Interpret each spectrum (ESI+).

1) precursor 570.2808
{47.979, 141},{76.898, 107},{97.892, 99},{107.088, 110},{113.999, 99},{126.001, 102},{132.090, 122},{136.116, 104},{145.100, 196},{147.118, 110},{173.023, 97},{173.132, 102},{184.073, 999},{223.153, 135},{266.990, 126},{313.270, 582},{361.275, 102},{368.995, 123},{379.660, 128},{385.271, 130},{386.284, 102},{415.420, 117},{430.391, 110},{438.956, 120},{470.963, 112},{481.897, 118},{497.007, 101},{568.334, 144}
Candidate ion formulas, none certain: C28H45NO9P+, score 0.16. Small ions: 173.132 C13H17+. RT = 8.4 min

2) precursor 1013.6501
{79.077, 76},{104.107, 510} <C5H14NO+>,{120.082, 115},{136.077, 106},{224.052, 74},{313.116, 70},{321.179, 74},{400.237, 80},{455.228, 74},{459.243, 594},{460.250, 134},{461.256, 68},{496.326, 92},{512.234, 69},{518.320, 999},{519.321, 134},{520.326, 154},{539.252, 75},{646.388, 75},{657.767, 79},{740.686, 71},{748.403, 74},{755.333, 86},{822.950, 74},{856.421, 70},{969.591, 94} <C45H92N2NaO14P2+ (loss of C3H8)>,{994.475, 70},{1013.644, 384} <C48H100N2NaO14P2+ (precursor)>
Ion formula C48H100N2NaO14P2+; adduct and structure open. This scan alone may not settle the call. Estimated probability 0.97. RT = 8.7 min

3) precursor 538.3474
{104.981, 34},{119.036, 36},{124.998, 74} <C2H6O4P+>,{136.037, 35},{159.031, 34},{166.085, 37},{183.860, 40},{184.073, 999},{185.077, 125},{187.012, 33},{214.956, 32},{220.994, 34},{222.978, 36},{228.880, 32},{247.118, 37},{287.189, 32},{297.112, 41},{328.265, 40},{329.409, 33},{352.667, 35},{406.994, 36},{416.321, 34},{427.173, 35},{428.836, 38},{443.487, 35},{454.914, 35},{508.251, 38},{538.346, 103} <C26H53NO8P+ (precursor)>
Likely formula C26H52NO8P ([M+H]+, ion C26H53NO8P+). Class: Glycerophospholipids. Estimated probability 0.79. RT = 9.2 min

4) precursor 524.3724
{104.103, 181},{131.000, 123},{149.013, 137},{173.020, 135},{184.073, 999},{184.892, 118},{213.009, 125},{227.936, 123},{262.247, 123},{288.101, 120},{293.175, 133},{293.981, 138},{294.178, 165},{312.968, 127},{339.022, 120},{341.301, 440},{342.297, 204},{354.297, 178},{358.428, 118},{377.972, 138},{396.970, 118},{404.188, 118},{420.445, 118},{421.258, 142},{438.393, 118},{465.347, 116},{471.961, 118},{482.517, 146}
Best ion formula, uncertain: C26H55NO7P+. Much of the strong signal is not assigned to this ion. RT = 10.0 min

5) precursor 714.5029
{93.068, 115},{119.082, 109},{135.115, 115},{184.072, 372},{185.077, 109},{199.174, 134},{252.274, 349},{263.193, 113},{264.268, 999} <C18H34N+>,{266.291, 111},{272.259, 123} <C16H34NO2+>,{280.270, 111},{282.281, 267},{306.294, 136},{343.224, 111},{409.286, 113} <C24H42O3P+>,{437.877, 115},{437.923, 113},{518.495, 284},{520.500, 121},{536.499, 216} <C34H66NO3+ (loss of C5H7O5P)>,{537.491, 117} <C37H63NO+•>,{573.487, 865} <C37H65O4+ (loss of C2H8NO4P)>,{574.491, 203},{575.514, 179},{650.448, 123} <C37H65NO6P+ (loss of C2H8O2)>,{672.375, 117},{698.555, 236}
Best ion formula, uncertain: C39H73NO8P+. Class: Glycerophospholipids. Estimated probability 0.76. RT = 12.9 min

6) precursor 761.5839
{70.017, 13},{120.965, 28},{121.097, 17},{124.999, 26},{164.008, 49},{165.030, 13},{165.165, 14},{183.976, 15},{184.073, 999},{184.938, 12},{185.077, 129},{186.076, 27},{255.208, 17},{306.276, 15},{313.272, 19},{521.646, 14},{595.384, 12},{599.506, 17},{621.478, 62} <C34H70O7P+ (loss of C7H12N2O)>,{622.490, 24},{623.500, 122},{624.508, 22},{719.462, 42},{720.465, 16},{721.139, 14},{758.570, 32},{759.557, 32},{761.576, 24} <C41H82N2O8P+ (precursor)>
Likely formula C41H78NO8P ([M+NH4]+, ion C41H82N2O8P+). Estimated probability 0.76. RT = 13.2 min

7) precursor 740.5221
{107.081, 124},{120.965, 210},{125.127, 130},{135.122, 130},{146.987, 221},{164.006, 440} <C2H8NNaO4P+>,{164.992, 215} <C2H7NaO5P+>,{184.073, 716},{185.072, 241},{203.175, 204},{269.223, 202},{282.313, 126} <C19H40N+>,{361.268, 427} <C21H38NaO3+>,{433.223, 124} <C20H36NO7P+•>,{467.293, 120},{535.503, 244},{536.515, 142},{537.474, 138},{566.528, 128} <C37H69NNaO+ (loss of C2H7O7P)>,{578.517, 136},{599.497, 301} <C37H68NaO4+ (loss of C2H8NO4P)>,{600.511, 194} <C35H71NO4P+ (loss of C4H5NaO4)>,{601.518, 421},{603.533, 999},{681.475, 126} <C37H71NaO7P+ (loss of C2H5NO)>,{697.479, 258} <C37H71NaO8P+ (loss of C2H5N)>,{738.540, 318},{740.521, 264} <C39H76NNaO8P+ (precursor)>
Best ion formula, uncertain: C39H76NNaO8P+. This ion alone may not settle the call. Estimated probability 0.65. RT = 13.6 min

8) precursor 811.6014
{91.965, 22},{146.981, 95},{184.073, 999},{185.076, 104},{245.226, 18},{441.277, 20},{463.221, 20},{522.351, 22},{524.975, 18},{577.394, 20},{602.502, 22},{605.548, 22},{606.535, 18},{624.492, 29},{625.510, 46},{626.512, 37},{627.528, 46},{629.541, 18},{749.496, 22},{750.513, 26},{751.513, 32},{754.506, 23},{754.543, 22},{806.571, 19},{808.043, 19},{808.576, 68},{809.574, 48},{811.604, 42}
A weak lead: PC 38:4, C46H84NO8P, [M+H]+. The selected precursor is its M+1 isotope peak. Estimated probability 0.68. RT = 13.6 min

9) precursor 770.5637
{124.999, 40},{127.114, 39},{143.097, 42},{146.980, 50},{161.130, 39},{176.889, 40},{184.073, 999},{187.140, 47},{188.952, 45},{219.892, 43},{258.116, 46},{267.266, 65} <C18H35O+>,{305.235, 42},{330.275, 52},{341.303, 95} <C21H41O3+>,{342.307, 71},{379.277, 44},{601.714, 39},{627.532, 166} <C41H71O4+ (loss of C2H10NO4P)>,{628.532, 86},{629.545, 384} <C41H73O4+ (loss of C2H8NO4P)>,{630.548, 209},{630.642, 40},{631.563, 84} <C41H75O4+ (loss of C2H6NO4P)>,{695.971, 50},{729.517, 40},{767.558, 63},{768.578, 50}
Best ion formula, uncertain: C43H81NO8P+. Class: Glycerophospholipids. This scan alone may not settle the call. Estimated probability 0.87. RT = 13.9 min

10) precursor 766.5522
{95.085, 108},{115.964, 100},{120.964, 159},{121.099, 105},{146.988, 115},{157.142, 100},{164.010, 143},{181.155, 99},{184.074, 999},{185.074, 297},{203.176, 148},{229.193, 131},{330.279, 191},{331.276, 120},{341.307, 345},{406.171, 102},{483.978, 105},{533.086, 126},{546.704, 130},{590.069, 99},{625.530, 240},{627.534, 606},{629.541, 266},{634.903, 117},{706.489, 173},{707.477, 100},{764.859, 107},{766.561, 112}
Precursor loses C3H9N to 707.477, C2H8NO4P to 625.530. Small ions: 95.085 C7H11+. RT = 13.9 min

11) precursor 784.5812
{98.978, 27},{125.000, 34},{146.980, 100},{179.824, 34},{184.074, 999},{185.075, 76},{186.088, 28},{223.195, 30},{229.148, 29},{344.770, 30},{380.227, 36},{502.453, 32},{504.331, 33},{532.016, 35},{576.677, 31},{577.525, 29},{592.043, 33},{599.501, 95} <C39H67O4+ (loss of C5H16NO4P)>,{600.520, 46},{723.496, 47},{724.491, 55},{750.904, 28},{779.509, 27},{781.568, 29},{782.568, 93},{782.694, 33},{783.047, 36},{784.582, 165} <C44H83NO8P+ (precursor)>
Likely formula C44H82NO8P ([M+H]+, ion C44H83NO8P+). Class: Glycerophospholipids. Estimated probability 0.91. RT = 14.1 min

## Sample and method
Organism or sample type: Mus musculus
Mass spectrometer: maXis
Preparation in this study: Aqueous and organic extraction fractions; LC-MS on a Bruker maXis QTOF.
Extract: aqueous
Dataset: Mouse dataset
